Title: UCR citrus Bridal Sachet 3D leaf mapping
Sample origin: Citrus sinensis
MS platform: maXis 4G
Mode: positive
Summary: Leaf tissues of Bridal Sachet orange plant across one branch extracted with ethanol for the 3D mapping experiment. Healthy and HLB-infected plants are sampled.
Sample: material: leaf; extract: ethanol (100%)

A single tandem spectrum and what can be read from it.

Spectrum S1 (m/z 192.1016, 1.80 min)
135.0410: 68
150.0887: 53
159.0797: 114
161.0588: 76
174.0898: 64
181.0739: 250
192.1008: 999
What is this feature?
Tentative composition C11H14NO2+.
